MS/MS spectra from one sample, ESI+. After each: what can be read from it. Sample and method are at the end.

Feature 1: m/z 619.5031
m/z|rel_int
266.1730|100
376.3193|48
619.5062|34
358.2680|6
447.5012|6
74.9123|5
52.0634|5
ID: Tentative composition C35H68N2NaO5+. This ion alone may not settle the call. (p = 0.85). tR 10.0 min.
Peak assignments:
  266.1730: C13H25NNaO3+
  376.3193: C22H43NNaO2+
  619.5062: C35H68N2NaO5+ (precursor)

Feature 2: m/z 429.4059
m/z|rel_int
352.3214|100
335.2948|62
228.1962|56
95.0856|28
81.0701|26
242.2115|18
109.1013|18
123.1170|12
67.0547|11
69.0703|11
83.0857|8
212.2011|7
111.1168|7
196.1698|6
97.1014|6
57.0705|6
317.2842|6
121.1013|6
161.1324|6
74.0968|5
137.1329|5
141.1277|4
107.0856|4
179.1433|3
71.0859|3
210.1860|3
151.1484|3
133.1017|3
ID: Fragments with one fitting formula: 161.1324 C12H17+, 137.1329 C10H17+, 123.1170 C9H15+, 121.1013 C9H13+, 111.1168 C8H15+, 109.1013 C8H13+, 97.1014 C7H13+, 95.0856 C7H11+, 83.0857 C6H11+, 81.0701 C6H9+, 74.0968 C4H12N+, 69.0703 C5H9+, 67.0547 C5H7+. Ranked ion formulas (unconfirmed): C25H53N2O3+ (84% of fragment height). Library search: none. tR 9.8 min.

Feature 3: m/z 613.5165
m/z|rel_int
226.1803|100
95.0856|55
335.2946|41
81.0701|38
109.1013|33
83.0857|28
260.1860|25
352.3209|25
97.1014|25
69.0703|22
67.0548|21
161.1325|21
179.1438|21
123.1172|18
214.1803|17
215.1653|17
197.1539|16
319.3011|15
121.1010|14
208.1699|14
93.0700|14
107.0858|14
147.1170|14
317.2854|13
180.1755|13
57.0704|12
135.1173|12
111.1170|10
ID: Ranked ion formulas (unconfirmed): C35H69N2O6+ (92% of fragment height). If C35H69N2O6+: peaks explained: 352.3209 C22H42NO2+, 335.2946 C22H39O2+, 260.1860 C13H26NO4+, 226.1803 C13H24NO2+, 215.1653 C12H23O3+, 214.1803 C12H24NO2+, 208.1699 C13H22NO+, 197.1539 C12H21O2+, 180.1755 C12H22N+, 179.1438 C12H19O+, 161.1325 C12H17+, 147.1170 C11H15+, 135.1173 C10H15+, 123.1172 C9H15+, 121.1010 C9H13+, 111.1170 C8H15+, 109.1013 C8H13+, 107.0858 C8H11+, 97.1014 C7H13+, 95.0856 C7H11+, 93.0700 C7H9+, 83.0857 C6H11+, 81.0701 C6H9+, 69.0703 C5H9+, 67.0548 C5H7+, 57.0704 C4H9+. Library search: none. tR 9.6 min.

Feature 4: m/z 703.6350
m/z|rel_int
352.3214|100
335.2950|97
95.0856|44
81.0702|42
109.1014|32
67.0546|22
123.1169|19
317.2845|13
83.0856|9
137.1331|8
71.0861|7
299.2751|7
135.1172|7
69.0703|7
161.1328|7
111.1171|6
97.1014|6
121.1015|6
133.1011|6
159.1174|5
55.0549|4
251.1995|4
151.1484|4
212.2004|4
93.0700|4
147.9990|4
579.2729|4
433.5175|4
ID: Tentative composition C44H83N2O4+. (p = 0.51). tR 9.9 min.
Peak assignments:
  55.0549: C4H7+
  67.0546: C5H7+
  69.0703: C5H9+
  71.0861: C5H11+
  81.0702: C6H9+
  83.0856: C6H11+
  95.0856: C7H11+
  97.1014: C7H13+
  109.1014: C8H13+
  111.1171: C8H15+
  121.1015: C9H13+
  123.1169: C9H15+
  133.1011: C10H13+
  135.1172: C10H15+
  137.1331: C10H17+
  151.1484: C11H19+
  159.1174: C12H15+
  161.1328: C12H17+
  317.2845: C22H37O+
  335.2950: C22H39O2+
  352.3214: C22H42NO2+

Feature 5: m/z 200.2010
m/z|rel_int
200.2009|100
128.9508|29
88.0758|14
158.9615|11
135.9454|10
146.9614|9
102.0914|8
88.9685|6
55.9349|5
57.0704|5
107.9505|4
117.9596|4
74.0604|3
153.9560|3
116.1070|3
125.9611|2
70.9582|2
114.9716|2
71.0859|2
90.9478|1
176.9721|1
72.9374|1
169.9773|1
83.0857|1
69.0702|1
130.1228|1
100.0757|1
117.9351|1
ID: Ion formula C12H26NO+; adduct and structure open. tR 8.4 min.

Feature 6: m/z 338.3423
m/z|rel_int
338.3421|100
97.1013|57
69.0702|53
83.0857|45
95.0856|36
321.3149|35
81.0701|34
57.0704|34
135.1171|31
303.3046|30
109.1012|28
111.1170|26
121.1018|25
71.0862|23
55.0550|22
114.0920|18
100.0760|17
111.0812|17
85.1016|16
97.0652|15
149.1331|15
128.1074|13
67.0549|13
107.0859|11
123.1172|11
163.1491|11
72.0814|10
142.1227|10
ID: C22H44NO+; most likely C22H43NO as [M+H]+. No structure assigned. (p = 0.94). tR 8.4 min.
Peak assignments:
  55.0550: C4H7+
  57.0704: C4H9+
  67.0549: C5H7+
  69.0702: C5H9+
  71.0862: C5H11+
  72.0814: C4H10N+
  81.0701: C6H9+
  83.0857: C6H11+
  85.1016: C6H13+
  95.0856: C7H11+
  97.0652: C6H9O+
  97.1013: C7H13+
  100.0760: C5H10NO+
  107.0859: C8H11+
  109.1012: C8H13+
  111.0812: C7H11O+
  111.1170: C8H15+
  114.0920: C6H12NO+
  121.1018: C9H13+
  123.1172: C9H15+
  128.1074: C7H14NO+
  135.1171: C10H15+
  142.1227: C8H16NO+
  149.1331: C11H17+
  163.1491: C12H19+
  303.3046: C22H39+
  321.3149: C22H41O+
  338.3421: C22H44NO+ (precursor)

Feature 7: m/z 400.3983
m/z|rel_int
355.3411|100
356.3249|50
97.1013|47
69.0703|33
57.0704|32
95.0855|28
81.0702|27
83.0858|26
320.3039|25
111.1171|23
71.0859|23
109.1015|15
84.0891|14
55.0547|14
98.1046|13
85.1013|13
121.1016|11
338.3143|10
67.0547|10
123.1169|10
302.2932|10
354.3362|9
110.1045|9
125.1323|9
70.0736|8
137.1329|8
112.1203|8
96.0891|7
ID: Precursor loses C2H7N to 355.3411. Fragments with one fitting formula: 137.1329 C10H17+, 125.1323 C9H17+, 123.1169 C9H15+, 121.1016 C9H13+, 111.1171 C8H15+, 109.1015 C8H13+, 97.1013 C7H13+, 95.0855 C7H11+, 85.1013 C6H13+, 83.0858 C6H11+, 81.0702 C6H9+, 71.0859 C5H11+, 69.0703 C5H9+, 67.0547 C5H7+, 57.0704 C4H9+, 55.0547 C4H7+. No confident formula. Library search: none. tR 10.0 min.

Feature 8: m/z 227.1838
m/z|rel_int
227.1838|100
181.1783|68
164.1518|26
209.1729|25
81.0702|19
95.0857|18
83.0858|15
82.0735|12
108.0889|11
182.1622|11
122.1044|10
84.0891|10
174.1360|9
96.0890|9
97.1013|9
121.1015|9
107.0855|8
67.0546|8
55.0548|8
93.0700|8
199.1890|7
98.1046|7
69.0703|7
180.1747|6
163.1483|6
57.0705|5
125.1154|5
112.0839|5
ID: Ion formula C13H24NO2+; adduct and structure open. What was isolated is the M+1 isotope of that ion. tR 6.0 min.

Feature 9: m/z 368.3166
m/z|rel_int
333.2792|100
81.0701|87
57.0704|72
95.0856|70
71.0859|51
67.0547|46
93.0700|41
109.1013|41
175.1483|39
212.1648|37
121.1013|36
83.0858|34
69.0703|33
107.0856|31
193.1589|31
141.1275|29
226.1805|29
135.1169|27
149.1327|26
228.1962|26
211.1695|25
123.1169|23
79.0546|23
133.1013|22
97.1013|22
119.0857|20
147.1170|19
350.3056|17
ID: C22H42NO3+; most likely C22H41NO3 as [M+H]+. No structure assigned. (p = 0.76). tR 9.7 min.
Peak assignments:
  57.0704: C4H9+
  67.0547: C5H7+
  69.0703: C5H9+
  71.0859: C5H11+
  79.0546: C6H7+
  81.0701: C6H9+
  83.0858: C6H11+
  93.0700: C7H9+
  95.0856: C7H11+
  97.1013: C7H13+
  107.0856: C8H11+
  109.1013: C8H13+
  119.0857: C9H11+
  121.1013: C9H13+
  123.1169: C9H15+
  133.1013: C10H13+
  135.1169: C10H15+
  141.1275: C9H17O+
  147.1170: C11H15+
  149.1327: C11H17+
  175.1483: C13H19+
  193.1589: C13H21O+
  211.1695: C13H23O2+
  212.1648: C12H22NO2+
  226.1805: C13H24NO2+
  228.1962: C13H26NO2+
  333.2792: C22H37O2+
  350.3056: C22H40NO2+

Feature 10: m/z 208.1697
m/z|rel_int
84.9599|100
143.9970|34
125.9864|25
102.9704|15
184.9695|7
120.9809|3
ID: Ion formula C13H22NO+; adduct and structure open. This ion alone may not settle the call. Much of the strong signal is not assigned to this ion. tR 6.0 min.

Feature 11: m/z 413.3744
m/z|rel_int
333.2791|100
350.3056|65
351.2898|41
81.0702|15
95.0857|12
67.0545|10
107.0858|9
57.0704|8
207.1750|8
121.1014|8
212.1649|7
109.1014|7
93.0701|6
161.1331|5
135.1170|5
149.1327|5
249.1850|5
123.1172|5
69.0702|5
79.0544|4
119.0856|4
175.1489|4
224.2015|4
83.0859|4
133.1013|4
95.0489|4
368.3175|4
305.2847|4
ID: Fragments with one fitting formula: 161.1331 C12H17+, 135.1170 C10H15+, 121.1014 C9H13+, 109.1014 C8H13+, 107.0858 C8H11+, 95.0857 C7H11+, 93.0701 C7H9+, 81.0702 C6H9+, 67.0545 C5H7+, 57.0704 C4H9+. Ranked ion formulas (unconfirmed): C24H49N2O3+ (73% of fragment height). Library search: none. tR 9.0 min.

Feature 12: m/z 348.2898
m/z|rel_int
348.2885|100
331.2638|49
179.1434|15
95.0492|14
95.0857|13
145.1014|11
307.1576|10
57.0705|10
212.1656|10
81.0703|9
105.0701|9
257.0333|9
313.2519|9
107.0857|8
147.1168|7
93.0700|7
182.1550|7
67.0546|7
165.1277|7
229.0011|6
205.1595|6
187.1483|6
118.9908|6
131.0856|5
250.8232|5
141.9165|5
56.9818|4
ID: Tentative composition C22H38NO2+. (p = 0.88). tR 9.3 min.
Peak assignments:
  57.0705: C4H9+
  67.0546: C5H7+
  81.0703: C6H9+
  93.0700: C7H9+
  95.0492: C6H7O+
  95.0857: C7H11+
  105.0701: C8H9+
  107.0857: C8H11+
  131.0856: C10H11+
  145.1014: C11H13+
  147.1168: C11H15+
  165.1277: C11H17O+
  179.1434: C12H19O+
  182.1550: C11H20NO+
  187.1483: C14H19+
  205.1595: C14H21O+
  212.1656: C12H22NO2+
  331.2638: C22H35O2+
  348.2885: C22H38NO2+ (precursor)

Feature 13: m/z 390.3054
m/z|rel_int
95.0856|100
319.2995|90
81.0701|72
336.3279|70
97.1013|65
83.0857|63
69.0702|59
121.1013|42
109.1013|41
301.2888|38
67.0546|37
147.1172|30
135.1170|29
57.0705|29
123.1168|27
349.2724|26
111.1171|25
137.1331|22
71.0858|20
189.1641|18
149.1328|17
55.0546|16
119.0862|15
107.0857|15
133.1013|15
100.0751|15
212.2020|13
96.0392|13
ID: Fragments with one fitting formula: 149.1328 C11H17+, 147.1172 C11H15+, 137.1331 C10H17+, 135.1170 C10H15+, 133.1013 C10H13+, 123.1168 C9H15+, 121.1013 C9H13+, 111.1171 C8H15+, 109.1013 C8H13+, 107.0857 C8H11+, 97.1013 C7H13+, 95.0856 C7H11+, 83.0857 C6H11+, 81.0701 C6H9+, 71.0858 C5H11+, 69.0702 C5H9+, 67.0546 C5H7+, 55.0546 C4H7+. No confident formula. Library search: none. tR 10.0 min.

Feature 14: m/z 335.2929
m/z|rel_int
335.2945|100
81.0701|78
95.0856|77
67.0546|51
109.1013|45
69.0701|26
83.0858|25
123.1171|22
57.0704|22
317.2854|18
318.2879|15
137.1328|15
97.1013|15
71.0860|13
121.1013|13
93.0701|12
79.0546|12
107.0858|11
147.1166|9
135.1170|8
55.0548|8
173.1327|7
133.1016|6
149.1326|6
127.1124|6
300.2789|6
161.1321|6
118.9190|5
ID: Fragments with one fitting formula: 149.1326 C11H17+, 147.1166 C11H15+, 137.1328 C10H17+, 135.1170 C10H15+, 133.1016 C10H13+, 127.1124 C8H15O+, 123.1171 C9H15+, 121.1013 C9H13+, 109.1013 C8H13+, 107.0858 C8H11+, 97.1013 C7H13+, 95.0856 C7H11+, 93.0701 C7H9+, 83.0858 C6H11+, 81.0701 C6H9+, 79.0546 C6H7+, 71.0860 C5H11+, 69.0701 C5H9+, 67.0546 C5H7+, 57.0704 C4H9+, 55.0548 C4H7+. Ranked ion formulas (unconfirmed): C20H40NaO2+ (91% of fragment height). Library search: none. tR 9.4 min.

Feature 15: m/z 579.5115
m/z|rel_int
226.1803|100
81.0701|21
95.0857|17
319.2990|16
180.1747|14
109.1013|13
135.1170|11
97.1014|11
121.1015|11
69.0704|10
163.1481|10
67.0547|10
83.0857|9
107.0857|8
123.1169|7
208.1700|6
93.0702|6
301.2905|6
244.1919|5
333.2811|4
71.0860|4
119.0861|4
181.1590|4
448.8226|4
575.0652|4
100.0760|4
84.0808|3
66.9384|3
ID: Tentative composition C35H67N2O4+. This ion alone may not settle the call. (p = 0.72). tR 10.0 min.
Peak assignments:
  67.0547: C5H7+
  69.0704: C5H9+
  71.0860: C5H11+
  81.0701: C6H9+
  83.0857: C6H11+
  93.0702: C7H9+
  95.0857: C7H11+
  97.1014: C7H13+
  107.0857: C8H11+
  109.1013: C8H13+
  119.0861: C9H11+
  121.1015: C9H13+
  123.1169: C9H15+
  135.1170: C10H15+
  163.1481: C12H19+
  180.1747: C12H22N+
  181.1590: C12H21O+
  208.1700: C13H22NO+
  226.1803: C13H24NO2+
  244.1919: C13H26NO3+
  319.2990: C22H39O+

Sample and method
Species: Mus musculus
Instrument: Q Exactive
Preparation in this study: Microflow LC on a Q Exactive.
Study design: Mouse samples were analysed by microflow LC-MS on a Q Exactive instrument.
Method: microflow LC, Q Exactive
Study: 07192021 samples QE data
MassIVE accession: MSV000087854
